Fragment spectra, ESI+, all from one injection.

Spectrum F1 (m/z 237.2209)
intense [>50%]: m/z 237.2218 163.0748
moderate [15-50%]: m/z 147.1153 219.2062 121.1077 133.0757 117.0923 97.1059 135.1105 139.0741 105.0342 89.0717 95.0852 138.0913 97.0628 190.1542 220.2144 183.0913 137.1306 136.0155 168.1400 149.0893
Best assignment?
Composition C16H29O+; not identified further. A better scan would help confirm this. Much of the strong signal is not assigned to this ion. Retention time: 7.2 min.

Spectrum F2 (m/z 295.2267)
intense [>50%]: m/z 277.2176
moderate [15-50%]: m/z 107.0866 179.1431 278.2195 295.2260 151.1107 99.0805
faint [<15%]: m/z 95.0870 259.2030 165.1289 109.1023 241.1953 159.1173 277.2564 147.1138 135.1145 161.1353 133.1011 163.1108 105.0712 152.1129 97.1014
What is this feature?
Composition C18H31O3+; not identified further. A better scan would help confirm this. (p = 0.98). Retention time: 6.2 min.
Annotated peaks: 97.1014: C7H13+ | 99.0805: C6H11O+ | 133.1011: C10H13+ | 151.1107: C10H15O+ | 159.1173: C12H15+ | 163.1108: C11H15O+ | 179.1431: C12H19O+ | 241.1953: C18H25+ loss of 3 H2O | 277.2176: C18H29O2+ loss of H2O | 295.2260: C18H31O3+ precursor

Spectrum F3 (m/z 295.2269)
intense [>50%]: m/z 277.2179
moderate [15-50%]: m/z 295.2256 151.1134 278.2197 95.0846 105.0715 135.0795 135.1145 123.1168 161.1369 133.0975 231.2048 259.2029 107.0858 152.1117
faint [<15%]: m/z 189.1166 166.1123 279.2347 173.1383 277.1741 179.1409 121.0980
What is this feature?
Composition C18H31O3+; not identified further. Much of the strong signal is not assigned to this ion. Retention time: 6.3 min.

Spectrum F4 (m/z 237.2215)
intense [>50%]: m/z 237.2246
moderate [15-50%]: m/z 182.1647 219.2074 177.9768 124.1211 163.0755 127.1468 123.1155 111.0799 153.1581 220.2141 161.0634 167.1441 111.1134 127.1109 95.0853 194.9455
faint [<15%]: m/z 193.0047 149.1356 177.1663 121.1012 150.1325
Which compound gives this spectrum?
Small ions: 167.1441 C11H19O+, 121.1012 C9H13+, 95.0853 C7H11+. Retention time: 7.3 min.

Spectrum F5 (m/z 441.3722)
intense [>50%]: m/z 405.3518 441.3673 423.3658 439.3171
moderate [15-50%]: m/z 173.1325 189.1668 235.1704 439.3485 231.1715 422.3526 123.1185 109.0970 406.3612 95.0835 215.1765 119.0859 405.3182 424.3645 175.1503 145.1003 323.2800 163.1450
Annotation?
Losses from the precursor: 2 H2O to 405.3518. Small ions: 173.1325 C13H17+, 119.0859 C9H11+. Retention time: 7.7 min.

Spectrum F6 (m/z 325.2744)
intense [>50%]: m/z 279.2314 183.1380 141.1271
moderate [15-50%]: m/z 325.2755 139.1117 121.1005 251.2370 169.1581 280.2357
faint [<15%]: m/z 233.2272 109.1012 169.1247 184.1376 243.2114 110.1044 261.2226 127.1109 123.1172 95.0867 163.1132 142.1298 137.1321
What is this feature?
C20H37O3+; most likely C20H36O3 as [M+H]+. No structure assigned. (p = 0.88). Retention time: 7.6 min.
Annotated peaks: 109.1012: C8H13+ | 121.1005: C9H13+ | 123.1172: C9H15+ | 127.1109: C8H15O+ | 137.1321: C10H17+ | 139.1117: C9H15O+ | 141.1271: C9H17O+ | 169.1581: C11H21O+ | 183.1380: C11H19O2+ | 233.2272: C17H29+ loss of C3H8O3 | 243.2114: C18H27+ loss of C2H10O3 | 251.2370: C17H31O+ loss of C3H6O2 | 261.2226: C18H29O+ loss of C2H8O2 | 279.2314: C18H31O2+ loss of C2H6O | 325.2755: C20H37O3+ precursor

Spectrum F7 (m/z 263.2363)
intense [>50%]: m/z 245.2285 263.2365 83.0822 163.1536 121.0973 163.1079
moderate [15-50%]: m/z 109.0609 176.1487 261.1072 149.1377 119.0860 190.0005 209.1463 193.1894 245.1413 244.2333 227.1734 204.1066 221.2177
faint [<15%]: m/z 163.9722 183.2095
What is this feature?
Composition C18H31O+; not identified further. A better scan would help confirm this. Much of the strong signal is not assigned to this ion. Retention time: 7.6 min.

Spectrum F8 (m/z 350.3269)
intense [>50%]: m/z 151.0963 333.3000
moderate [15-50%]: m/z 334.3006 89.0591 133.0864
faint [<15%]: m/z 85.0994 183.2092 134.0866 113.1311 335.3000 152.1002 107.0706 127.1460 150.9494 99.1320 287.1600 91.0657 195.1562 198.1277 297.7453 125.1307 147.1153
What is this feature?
[M+NH4]+ of C19H40O4; a weak lead is 2-[2-(2-tridecoxyethoxy)ethoxy]ethanol, CCCCCCCCCCCCCOCCOCCOCCO or something close to it. A better scan would help confirm this. (p = 0.66). Retention time: 6.9 min.
Ranked candidates for C19H40O4 [M+NH4]+: 2-[2-(2-tridecoxyethoxy)ethoxy]ethanol, CCCCCCCCCCCCCOCCOCCOCCO 0.66 | none of these 0.34
Annotated peaks: 107.0706: C4H11O3+ | 151.0963: C6H15O4+ | 333.3000: C19H41O4+ loss of NH3

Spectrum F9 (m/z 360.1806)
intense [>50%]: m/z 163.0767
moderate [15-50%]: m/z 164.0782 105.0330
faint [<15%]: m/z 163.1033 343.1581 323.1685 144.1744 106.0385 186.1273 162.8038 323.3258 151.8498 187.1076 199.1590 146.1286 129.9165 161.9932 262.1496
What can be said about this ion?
Composition C20H26NO5+; not identified further. A better scan would help confirm this. Retention time: 8.4 min.

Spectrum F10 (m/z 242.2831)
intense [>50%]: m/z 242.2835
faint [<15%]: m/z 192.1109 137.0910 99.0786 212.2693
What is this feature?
Best ion formula, uncertain: C16H36N+. A better scan would help confirm this. Retention time: 8.1 min.

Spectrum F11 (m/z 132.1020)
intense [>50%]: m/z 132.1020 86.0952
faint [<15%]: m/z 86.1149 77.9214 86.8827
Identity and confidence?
Composition C6H14NO2+; not identified further. A better scan would help confirm this. Retention time: 7.4 min.

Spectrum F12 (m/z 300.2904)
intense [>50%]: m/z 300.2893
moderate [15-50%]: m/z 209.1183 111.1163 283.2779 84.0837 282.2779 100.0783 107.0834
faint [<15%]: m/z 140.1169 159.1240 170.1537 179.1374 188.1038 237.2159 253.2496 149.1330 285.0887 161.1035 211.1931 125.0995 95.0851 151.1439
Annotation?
Composition C18H38NO2+; not identified further. Much of the strong signal is not assigned to this ion. Retention time: 7.3 min.

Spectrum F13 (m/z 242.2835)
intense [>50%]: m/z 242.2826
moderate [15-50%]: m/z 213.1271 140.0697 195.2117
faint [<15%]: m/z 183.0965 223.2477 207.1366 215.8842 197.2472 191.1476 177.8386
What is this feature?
Best ion formula, uncertain: C16H36N+. A better scan would help confirm this. Retention time: 8.2 min.

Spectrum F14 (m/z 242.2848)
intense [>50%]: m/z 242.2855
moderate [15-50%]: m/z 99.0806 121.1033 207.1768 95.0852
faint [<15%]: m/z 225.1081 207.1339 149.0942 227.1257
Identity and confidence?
Best ion formula, uncertain: C16H36N+. Retention time: 8.0 min.

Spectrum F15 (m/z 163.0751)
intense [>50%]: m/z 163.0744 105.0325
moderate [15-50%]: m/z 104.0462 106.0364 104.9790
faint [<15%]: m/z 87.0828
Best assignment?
Composition C10H11O2+; not identified further. A better scan would help confirm this. Retention time: 7.9 min.

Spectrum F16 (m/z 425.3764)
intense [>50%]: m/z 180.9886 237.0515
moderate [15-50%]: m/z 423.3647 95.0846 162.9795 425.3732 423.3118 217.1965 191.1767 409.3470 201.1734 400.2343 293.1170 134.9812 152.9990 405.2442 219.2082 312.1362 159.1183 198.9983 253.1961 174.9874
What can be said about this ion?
Best ion formula, uncertain: C30H49O+. A better scan would help confirm this. Much of the strong signal is not assigned to this ion. Retention time: 8.3 min.

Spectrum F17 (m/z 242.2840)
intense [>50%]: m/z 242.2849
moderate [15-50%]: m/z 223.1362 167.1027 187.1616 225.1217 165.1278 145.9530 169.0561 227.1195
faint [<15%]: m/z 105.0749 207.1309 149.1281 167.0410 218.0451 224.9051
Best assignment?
Best ion formula, uncertain: C16H36N+. Much of the strong signal is not assigned to this ion. Retention time: 8.2 min.

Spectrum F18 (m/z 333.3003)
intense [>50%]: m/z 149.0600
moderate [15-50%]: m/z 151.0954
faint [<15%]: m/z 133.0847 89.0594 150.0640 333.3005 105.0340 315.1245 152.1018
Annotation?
Composition C19H41O4+; not identified further. A better scan would help confirm this. Retention time: 7.0 min.

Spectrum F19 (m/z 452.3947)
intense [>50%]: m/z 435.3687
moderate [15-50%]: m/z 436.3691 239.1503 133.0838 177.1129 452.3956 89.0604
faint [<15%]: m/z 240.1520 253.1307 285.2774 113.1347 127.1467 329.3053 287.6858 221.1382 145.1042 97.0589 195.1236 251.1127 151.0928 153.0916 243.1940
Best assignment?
Best ion formula, uncertain: C24H54NO6+. A better scan would help confirm this. (p = 0.72). Retention time: 7.0 min.
Ranked candidates for C24H50O6 [M+NH4]+: CCCCCCCCCCCCCCOCCOCCOCCOCCOCCO 0.28 | none of these 0.72
Annotated peaks: 153.0916: C9H13O2+ | 195.1236: C8H19O5+ | 239.1503: C10H23O6+ | 243.1940: C14H27O3+ | 435.3687: C24H51O6+ loss of NH3 | 452.3956: C24H54NO6+ precursor

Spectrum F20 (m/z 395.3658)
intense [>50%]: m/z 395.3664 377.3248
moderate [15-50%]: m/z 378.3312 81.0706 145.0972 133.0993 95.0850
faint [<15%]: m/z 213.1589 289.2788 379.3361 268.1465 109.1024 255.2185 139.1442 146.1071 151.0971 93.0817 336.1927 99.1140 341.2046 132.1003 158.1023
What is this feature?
Small ions: 95.0850 C7H11+, 81.0706 C6H9+. Retention time: 7.9 min.

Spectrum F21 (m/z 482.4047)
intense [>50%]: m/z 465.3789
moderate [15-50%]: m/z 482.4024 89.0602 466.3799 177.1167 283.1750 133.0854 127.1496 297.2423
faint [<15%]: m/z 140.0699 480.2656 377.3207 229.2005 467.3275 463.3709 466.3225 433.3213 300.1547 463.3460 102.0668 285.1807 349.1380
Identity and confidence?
Best ion formula, uncertain: C25H56NO7+. This spectrum alone may not be enough to confirm it. Retention time: 7.3 min.

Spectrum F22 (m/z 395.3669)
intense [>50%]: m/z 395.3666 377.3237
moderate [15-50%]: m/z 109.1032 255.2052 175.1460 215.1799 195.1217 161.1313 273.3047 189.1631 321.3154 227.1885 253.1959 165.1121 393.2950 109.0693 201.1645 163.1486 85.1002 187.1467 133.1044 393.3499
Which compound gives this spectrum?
Small ions: 163.1486 C12H19+, 85.1002 C6H13+. Retention time: 8.0 min.

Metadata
Sample origin: Homo sapiens
Acquired on: maXis
Preparation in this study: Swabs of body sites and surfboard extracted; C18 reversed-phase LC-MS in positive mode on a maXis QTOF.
Study design: Skin and surface swab metabolomics of surfers sampled, covering body sites and the surfboard. The design compares body site and surfboard across volunteers.
Sample: material: skin swab: Eye; method: C18 reversed phase, positive mode, maXis
Title: Surferbiome Ireland
MassIVE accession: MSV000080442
